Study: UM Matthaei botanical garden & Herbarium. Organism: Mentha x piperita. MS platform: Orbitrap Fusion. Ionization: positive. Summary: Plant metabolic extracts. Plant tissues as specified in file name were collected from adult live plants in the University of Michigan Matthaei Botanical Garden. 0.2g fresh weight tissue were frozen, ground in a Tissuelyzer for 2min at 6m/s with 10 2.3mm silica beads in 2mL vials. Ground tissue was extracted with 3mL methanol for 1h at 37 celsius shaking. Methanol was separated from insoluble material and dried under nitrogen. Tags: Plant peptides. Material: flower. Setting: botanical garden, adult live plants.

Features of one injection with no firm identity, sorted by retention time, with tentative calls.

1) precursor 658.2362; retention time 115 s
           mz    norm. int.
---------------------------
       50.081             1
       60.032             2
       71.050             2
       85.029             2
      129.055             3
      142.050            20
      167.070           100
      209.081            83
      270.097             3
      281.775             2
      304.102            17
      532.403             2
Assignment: Fragments with one fitting formula: 142.050 C6H8NO3+. Formula candidates: C29H40NO16+ 0.32.

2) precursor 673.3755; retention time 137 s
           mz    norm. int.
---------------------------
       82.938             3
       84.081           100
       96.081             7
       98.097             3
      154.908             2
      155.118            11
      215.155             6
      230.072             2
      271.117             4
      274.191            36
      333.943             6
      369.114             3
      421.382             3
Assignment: Fragments with one fitting formula: 96.081 C6H10N+, 84.081 C5H10N+.

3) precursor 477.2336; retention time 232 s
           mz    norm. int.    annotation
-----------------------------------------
       69.035             1
       79.055             1
       81.034             1
       81.071             2
       85.029             2
       93.070             4       C7H9+
       97.029             1
      109.029             1
      111.044             2
      113.060             2
      121.102             5      C9H13+
      127.039             2
      131.071             3
      149.096           100    C10H13O+
      167.107            20   C10H15O2+
      293.139             7
      311.149            23   C16H23O6+
      441.216             1
Assignment: Best ion formula, uncertain: C22H37O11+. This scan alone may not settle the call.
